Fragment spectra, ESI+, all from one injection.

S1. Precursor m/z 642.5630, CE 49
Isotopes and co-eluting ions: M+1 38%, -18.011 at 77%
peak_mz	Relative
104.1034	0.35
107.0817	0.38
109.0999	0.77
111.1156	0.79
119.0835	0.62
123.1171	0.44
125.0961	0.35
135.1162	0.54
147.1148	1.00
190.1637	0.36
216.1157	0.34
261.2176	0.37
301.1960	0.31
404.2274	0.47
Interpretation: Low-mass fragments fit 135.1162 C10H15+, 111.1156 C8H15+, 109.0999 C8H13+. Retention time: 637 s.

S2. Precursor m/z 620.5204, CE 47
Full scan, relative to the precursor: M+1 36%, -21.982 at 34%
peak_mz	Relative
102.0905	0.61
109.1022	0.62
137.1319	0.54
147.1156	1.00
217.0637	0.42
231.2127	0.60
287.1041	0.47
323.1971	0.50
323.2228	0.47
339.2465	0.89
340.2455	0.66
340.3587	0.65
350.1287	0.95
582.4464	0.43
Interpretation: Low-mass fragments fit 147.1156 C11H15+, 137.1319 C10H17+, 102.0905 C5H12NO+. Retention time: 630 s.

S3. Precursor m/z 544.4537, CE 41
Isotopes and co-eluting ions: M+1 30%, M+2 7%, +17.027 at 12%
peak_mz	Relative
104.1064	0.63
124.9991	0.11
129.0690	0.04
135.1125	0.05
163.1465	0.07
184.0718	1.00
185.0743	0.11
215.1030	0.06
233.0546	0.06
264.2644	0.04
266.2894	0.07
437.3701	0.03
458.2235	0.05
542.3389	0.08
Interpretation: Low-mass fragments fit 163.1465 C12H19+, 135.1125 C5H15N2O2+, 104.1064 C5H14NO+. Often a marker: 104.1064 (choline); isomers are possible. Retention time: 643 s.

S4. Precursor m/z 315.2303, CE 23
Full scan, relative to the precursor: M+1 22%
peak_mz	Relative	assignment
105.0676	0.05
109.0645	1.00	C7H9O+
121.1018	0.06
122.1031	0.06
131.0849	0.05	C10H11+
133.1004	0.05	C10H13+
137.0951	0.05	C9H13O+
139.1107	0.04
177.1256	0.04	C12H17O+
215.1392	0.06
217.1216	0.05	C14H17O2+
255.2059	0.05
297.2194	0.11	C21H29O+
315.2277	0.08	precursor
Interpretation: [M+H]+ of C21H30O2; best candidate, uncertain: progesterone, CC(=O)C1CCC2C3CCC4=CC(=O)CCC4(C)C3CCC12C. Likely class: Steroids and steroid derivatives. (p = 0.56). Retention time: 644 s.
Chance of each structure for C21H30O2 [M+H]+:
  progesterone, CC(=O)C1CCC2C3CCC4=CC(=O)CCC4(C)C3CCC12C, p=56%
  C=C1CCC(O)CC1=CC=C1CCCC2(C)C(C(C)=O)CCC12, p=8%
  CC(=O)C1CCC2C1CCC1(C)C2CCC2=CC(=O)CCC21C, p=7%
  CC(C)C12CCC3C(CCC4=CC(=O)CCC43C)C1CCC2=O, p=4%
  something else, p=25%

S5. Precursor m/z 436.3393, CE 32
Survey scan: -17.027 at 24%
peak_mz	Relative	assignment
106.0728	0.07
109.0991	0.08
111.1143	0.04
114.0513	0.06
123.1173	0.05
133.1000	0.04	C10H13+
135.0801	0.05	C9H11O+
139.1098	0.08
149.0223	1.00	C8H5O3+
149.0954	0.05	C10H13O+
149.1305	0.10
150.0238	0.14
163.1467	0.04	C12H19+
175.1429	0.04
Interpretation: Ion formula probably C26H46NO4+. Likely class: Benzene and substituted derivatives. (p = 0.84). Retention time: 610 s.

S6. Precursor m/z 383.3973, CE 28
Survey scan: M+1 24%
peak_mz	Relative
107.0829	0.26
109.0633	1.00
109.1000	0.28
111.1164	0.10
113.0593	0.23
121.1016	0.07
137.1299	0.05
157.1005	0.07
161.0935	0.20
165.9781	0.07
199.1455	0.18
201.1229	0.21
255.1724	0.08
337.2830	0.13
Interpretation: Low-mass fragments fit 157.1005 C12H13+, 113.0593 C6H9O2+, 111.1164 C8H15+, 109.1000 C8H13+. Retention time: 613 s.

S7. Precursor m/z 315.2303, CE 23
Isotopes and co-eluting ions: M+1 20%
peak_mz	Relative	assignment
107.0835	0.05
109.0643	1.00	C7H9O+
117.0696	0.03
121.1012	0.03
123.0791	0.11	C8H11O+
131.0838	0.06	C10H11+
133.1021	0.07
143.0833	0.04
147.1160	0.07	C11H15+
150.1344	0.06
177.1265	0.06	C12H17O+
239.1769	0.04	C18H23+
297.2205	0.03
315.2294	0.11	precursor
Interpretation: [M+H]+ of C21H30O2; best candidate, uncertain: progesterone, CC(=O)C1CCC2C3CCC4=CC(=O)CCC4(C)C3CCC12C. (p = 0.57). Retention time: 624 s.
Chance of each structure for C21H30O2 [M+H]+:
  progesterone, CC(=O)C1CCC2C3CCC4=CC(=O)CCC4(C)C3CCC12C, p=57%
  C=C1CCC(O)CC1=CC=C1CCCC2(C)C(C(C)=O)CCC12, p=8%
  CC(=O)C1CCC2C1CCC1(C)C2CCC2=CC(=O)CCC21C, p=7%
  CC(C)C12CCC3C(CCC4=CC(=O)CCC43C)C1CCC2=O, p=4%
  something else, p=24%

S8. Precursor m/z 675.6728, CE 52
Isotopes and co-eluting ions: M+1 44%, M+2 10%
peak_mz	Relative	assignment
100.0761	0.54
107.0844	0.40	C8H11+
109.1003	0.35	C8H13+
111.0803	0.84	C7H11O+
111.1145	0.37
114.0908	1.00	C6H12NO+
123.1153	0.34	C9H15+
128.1055	0.45	C7H14NO+
135.1161	0.50	C10H15+
142.1195	0.35
149.1330	0.42
163.1465	0.20	C12H19+
198.2238	0.20
240.2277	0.21
Interpretation: Tentatively the lipid FA 22:1 amide (C22H43NO, [2M+H]+). This ion alone may not settle the call. (p = 0.69). Retention time: 610 s.

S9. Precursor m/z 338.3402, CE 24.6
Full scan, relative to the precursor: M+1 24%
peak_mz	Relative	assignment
100.0751	0.85	C5H10NO+
109.1014	0.66	C8H13+
111.0797	0.60	C7H11O+
111.1155	0.56	C8H15+
114.0903	0.25	C6H12NO+
121.0999	0.38	C9H13+
123.1139	0.24
125.0954	0.29	C8H13O+
128.1057	0.41	C7H14NO+
135.1147	1.00
142.1209	0.32	C8H16NO+
296.3316	0.19
303.3040	0.35
338.3380	0.30	precursor
Interpretation: Composition C22H44NO+; not identified further. Likely class: Fatty Acyls. (p = 1.00). Retention time: 616 s.

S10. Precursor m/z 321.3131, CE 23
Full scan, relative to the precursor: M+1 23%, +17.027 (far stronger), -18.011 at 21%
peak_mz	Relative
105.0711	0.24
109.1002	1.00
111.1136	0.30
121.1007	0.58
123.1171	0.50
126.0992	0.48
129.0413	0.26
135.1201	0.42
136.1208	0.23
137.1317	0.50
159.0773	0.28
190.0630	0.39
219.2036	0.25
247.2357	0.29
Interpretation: Ion formula probably C22H41O+. Some main peaks are unassigned, so the spectrum may be mixed. Retention time: 617 s.

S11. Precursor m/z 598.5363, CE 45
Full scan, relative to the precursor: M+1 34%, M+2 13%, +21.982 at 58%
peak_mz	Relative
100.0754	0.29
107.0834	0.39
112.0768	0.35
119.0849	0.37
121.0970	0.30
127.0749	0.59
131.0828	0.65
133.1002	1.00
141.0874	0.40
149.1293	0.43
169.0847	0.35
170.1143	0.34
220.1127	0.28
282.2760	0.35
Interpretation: Low-mass fragments fit 133.1002 C10H13+, 127.0749 C7H11O2+, 121.0970 C4H13N2O2+, 119.0849 C9H11+, 100.0754 C5H10NO+. Retention time: 640 s.

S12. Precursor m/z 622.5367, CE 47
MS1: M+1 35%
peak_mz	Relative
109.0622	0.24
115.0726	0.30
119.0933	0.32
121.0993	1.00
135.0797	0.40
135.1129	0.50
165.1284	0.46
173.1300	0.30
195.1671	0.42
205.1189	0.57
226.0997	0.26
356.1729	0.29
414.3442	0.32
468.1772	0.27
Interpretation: Low-mass fragments fit 135.0797 C9H11O+. Retention time: 634 s.

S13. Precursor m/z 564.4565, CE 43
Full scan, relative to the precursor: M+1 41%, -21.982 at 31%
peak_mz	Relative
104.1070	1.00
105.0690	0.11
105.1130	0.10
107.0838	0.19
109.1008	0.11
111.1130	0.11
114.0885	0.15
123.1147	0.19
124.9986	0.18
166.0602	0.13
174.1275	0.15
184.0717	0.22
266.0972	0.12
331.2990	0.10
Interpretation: Low-mass fragments fit 109.1008 C8H13+, 105.0690 C8H9+. Retention time: 607 s.

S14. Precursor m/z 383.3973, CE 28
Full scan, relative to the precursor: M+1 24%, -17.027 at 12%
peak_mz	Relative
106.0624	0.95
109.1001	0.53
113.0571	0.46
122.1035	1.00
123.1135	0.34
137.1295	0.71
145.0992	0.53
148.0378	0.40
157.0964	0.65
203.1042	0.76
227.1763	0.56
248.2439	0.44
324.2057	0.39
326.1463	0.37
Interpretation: Low-mass fragments fit 157.0964 C7H13N2O2+, 109.1001 C8H13+. Retention time: 643 s.

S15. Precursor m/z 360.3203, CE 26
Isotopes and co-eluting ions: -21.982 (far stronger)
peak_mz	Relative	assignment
105.0685	0.81	C8H9+
107.0848	1.00	C8H11+
119.0849	0.65	C9H11+
121.1003	0.90	C9H13+
131.0852	0.36
133.0999	0.35	C10H13+
135.1150	0.53
145.0994	0.47
147.1150	0.28	C11H15+
149.1302	0.28
161.1321	0.18	C12H17+
171.0587	0.19
229.1943	0.31
257.2220	0.26
Interpretation: Tentatively the lipid FA 22:1 amide (C22H43NO, [M+Na]+). This ion alone may not settle the call. (p = 0.69). Retention time: 607 s.

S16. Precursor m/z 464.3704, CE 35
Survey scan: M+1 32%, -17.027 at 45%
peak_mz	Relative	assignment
101.0561	0.11
115.0539	0.11	C9H7+
119.0845	0.12	C9H11+
139.0718	0.10
146.0699	0.24
147.0778	0.18
149.0219	1.00	C8H5O3+
183.0753	0.09
207.1033	0.14
213.1664	0.15
319.2585	0.13
354.1776	0.10
391.0905	0.11
415.2237	0.10
Interpretation: Ion formula probably C28H50NO4+. Likely class: Benzene and substituted derivatives. (p = 0.69). Retention time: 631 s.

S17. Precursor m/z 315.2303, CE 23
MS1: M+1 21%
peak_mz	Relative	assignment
109.0644	1.00	C7H9O+
109.1004	0.06	C8H13+
119.0864	0.07
121.1009	0.10	C9H13+
123.0791	0.07	C8H11O+
133.1014	0.06
147.1162	0.11	C11H15+
159.1146	0.07
170.0653	0.06
177.1276	0.09
197.1230	0.07
241.1511	0.05
297.2172	0.08
315.2283	0.12	precursor
Interpretation: Tentatively progesterone, CC(=O)C1CCC2C3CCC4=CC(=O)CCC4(C)C3CCC12C or a related isomer (C21H30O2, [M+H]+). This spectrum alone may not be enough to confirm it. (p = 0.59). Retention time: 634 s.
Chance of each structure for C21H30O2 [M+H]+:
  progesterone, CC(=O)C1CCC2C3CCC4=CC(=O)CCC4(C)C3CCC12C, p=43%
  C=C1CCC(O)CC1=CC=C1CCCC2(C)C(C(C)=O)CCC12, p=6%
  CC(=O)C1CCC2C1CCC1(C)C2CCC2=CC(=O)CCC21C, p=5%
  CC(C)C12CCC3C(CCC4=CC(=O)CCC43C)C1CCC2=O, p=3%
  something else, p=43%

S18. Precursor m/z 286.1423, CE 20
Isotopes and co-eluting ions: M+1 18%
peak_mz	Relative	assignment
105.0676	0.05
112.0762	0.04
114.0921	0.04
115.0540	0.18	C9H7+
135.0434	0.48	C8H7O2+
136.0467	0.05
143.0475	0.32	C10H7O+
171.0421	0.12	C11H7O2+
173.0576	0.09
175.1106	0.03
201.0540	1.00	C12H9O3+
202.0558	0.07
209.0931	0.05
286.1405	0.36	precursor
Interpretation: Ion formula probably C17H20NO3+. This spectrum alone may not be enough to confirm it. (p = 0.82). Retention time: 644 s.

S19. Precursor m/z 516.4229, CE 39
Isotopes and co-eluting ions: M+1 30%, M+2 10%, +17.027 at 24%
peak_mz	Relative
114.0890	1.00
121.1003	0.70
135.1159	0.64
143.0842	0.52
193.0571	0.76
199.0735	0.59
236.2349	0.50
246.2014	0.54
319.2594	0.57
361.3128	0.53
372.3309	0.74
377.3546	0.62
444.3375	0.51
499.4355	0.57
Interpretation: Low-mass fragments fit 143.0842 C11H11+, 135.1159 C10H15+, 121.1003 C9H13+. Retention time: 625 s.

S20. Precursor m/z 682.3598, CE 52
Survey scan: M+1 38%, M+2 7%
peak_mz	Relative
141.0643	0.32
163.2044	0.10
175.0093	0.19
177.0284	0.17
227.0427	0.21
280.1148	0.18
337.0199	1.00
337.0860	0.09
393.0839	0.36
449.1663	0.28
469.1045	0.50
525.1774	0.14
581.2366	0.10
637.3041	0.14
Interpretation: No confident match or formula. Retention time: 613 s.

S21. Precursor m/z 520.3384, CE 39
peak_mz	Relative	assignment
102.0893	0.09
104.1063	1.00	C5H14NO+
105.0685	0.14	C8H9+
105.1097	0.13
107.0846	0.10	C8H11+
124.9988	0.23	C2H6O4P+
146.9815	0.16
166.0620	0.07	C5H13NO3P+
184.0721	0.81	C5H15NO4P+
251.0446	0.10	C12H12O4P+
305.1265	0.10
307.1059	0.24
308.1074	0.07
363.1721	0.11
Interpretation: Ion C26H51NO7P+, likely [M+H]+ of C26H50NO7P; structure open. Likely class: Glycerophospholipids. (p = 0.78). Retention time: 617 s.

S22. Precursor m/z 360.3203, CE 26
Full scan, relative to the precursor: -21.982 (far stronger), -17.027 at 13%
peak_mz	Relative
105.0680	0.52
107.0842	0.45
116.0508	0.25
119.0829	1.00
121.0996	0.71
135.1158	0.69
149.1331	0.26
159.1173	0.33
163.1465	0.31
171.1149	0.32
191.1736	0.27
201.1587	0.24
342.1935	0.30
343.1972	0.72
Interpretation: Ion formula probably C22H43NNaO+. This ion alone may not settle the call. Retention time: 618 s.

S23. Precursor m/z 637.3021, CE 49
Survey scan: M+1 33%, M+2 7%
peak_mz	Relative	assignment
105.0686	0.06	C8H9+
109.0997	0.07	C8H13+
133.1006	0.08	C10H13+
143.0796	0.06
147.1164	0.34	C11H15+
163.0136	0.23	C5H8O4P+
184.0708	0.09
239.0416	0.12
257.0565	0.07	C11H14O5P+
271.2022	0.06
337.0204	1.00	C11H15O8P2+
386.2746	0.06
393.0822	0.19
525.1766	0.15	C25H35O8P2+
Interpretation: Ion formula probably C33H51O8P2+. (p = 0.70). Retention time: 613 s.
Chance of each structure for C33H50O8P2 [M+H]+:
  CC(C)(C)c1ccc(OP2(=O)OCC3(CO2)COP(=O)(Oc2ccc(C(C)(C)C)cc2C(C)(C)C)OC3)c(C(C)(C)C)c1, p=29%
  CC(C)(C)c1cccc(C(C)(C)C)c1OP1(=O)OCC2(CO1)COP(=O)(Oc1c(C(C)(C)C)cccc1C(C)(C)C)OC2 (in silico), p=7%
  something else, p=64%

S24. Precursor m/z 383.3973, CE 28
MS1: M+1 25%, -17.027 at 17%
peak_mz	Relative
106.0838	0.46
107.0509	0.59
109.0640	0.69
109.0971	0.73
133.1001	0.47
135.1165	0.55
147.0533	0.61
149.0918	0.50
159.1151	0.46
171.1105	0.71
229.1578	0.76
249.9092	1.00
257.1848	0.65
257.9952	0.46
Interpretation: Low-mass fragments fit 149.0918 C5H13N2O3+, 135.1165 C10H15+, 133.1001 C10H13+, 109.0640 C7H9O+. Retention time: 634 s.

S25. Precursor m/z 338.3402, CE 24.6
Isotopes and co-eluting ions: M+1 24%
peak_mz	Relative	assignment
100.0739	0.64
100.1128	0.27
107.0844	0.22	C8H11+
109.0999	0.63	C8H13+
111.0803	0.60	C7H11O+
111.1165	0.74	C8H15+
121.1007	1.00	C9H13+
128.1058	0.33	C7H14NO+
135.1155	0.33	C10H15+
139.1090	0.29
149.1301	0.44
156.1360	0.22
223.2025	0.23
321.3107	0.22
Interpretation: Ion C22H44NO+, likely [M+H]+ of C22H43NO; structure open. Likely class: Fatty Acyls. (p = 0.95). Retention time: 627 s.

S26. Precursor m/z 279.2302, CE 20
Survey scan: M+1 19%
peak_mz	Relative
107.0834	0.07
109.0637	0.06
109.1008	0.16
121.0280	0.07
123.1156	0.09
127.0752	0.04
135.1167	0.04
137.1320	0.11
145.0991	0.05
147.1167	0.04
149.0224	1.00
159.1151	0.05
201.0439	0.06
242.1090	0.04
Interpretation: Ion formula probably C18H31O2+. Some main peaks are unassigned, so the spectrum may be mixed. Retention time: 635 s.

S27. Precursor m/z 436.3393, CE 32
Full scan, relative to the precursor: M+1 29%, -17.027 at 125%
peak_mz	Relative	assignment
114.0929	0.12
119.0846	0.08	C9H11+
121.0668	0.08
121.1003	0.10	C9H13+
125.0926	0.13
134.0678	0.08
149.0232	1.00	C8H5O3+
149.1291	0.06
150.0236	0.14
171.1151	0.07	C13H15+
175.1109	0.08	C12H15O+
276.0905	0.06
317.1338	0.07
419.3607	0.08
Interpretation: Ion formula probably C26H46NO4+. (p = 0.81). Retention time: 632 s.

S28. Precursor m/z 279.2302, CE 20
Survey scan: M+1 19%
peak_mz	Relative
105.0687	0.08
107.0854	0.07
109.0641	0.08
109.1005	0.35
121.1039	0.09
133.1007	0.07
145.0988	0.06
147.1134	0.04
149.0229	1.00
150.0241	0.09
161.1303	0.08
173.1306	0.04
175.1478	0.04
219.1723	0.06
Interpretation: Ion formula probably C18H31O2+. Some main peaks are unassigned, so the spectrum may be mixed. Retention time: 625 s.

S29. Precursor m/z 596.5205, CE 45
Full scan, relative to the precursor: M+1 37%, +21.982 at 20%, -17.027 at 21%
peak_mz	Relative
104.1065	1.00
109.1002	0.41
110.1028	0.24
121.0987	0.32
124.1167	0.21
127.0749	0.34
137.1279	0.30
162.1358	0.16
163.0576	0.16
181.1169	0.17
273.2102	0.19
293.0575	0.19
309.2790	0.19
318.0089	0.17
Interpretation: Low-mass fragments fit 127.0749 C7H11O2+, 109.1002 C8H13+, 104.1065 C5H14NO+. Often a marker: 104.1065 (choline); isomers are possible. Tentative formulas, best first: C36H70NO5+, score 0.46. Retention time: 634 s.

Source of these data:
Sample origin: Homo sapiens
Mass spectrometer: Agilent 6550 QTOF
This injection: clinical group: unexplained infertility; material: follicular fluid; method: RPLC positive mode; sample source: Follicular fluid; fertility status: UI
Dataset: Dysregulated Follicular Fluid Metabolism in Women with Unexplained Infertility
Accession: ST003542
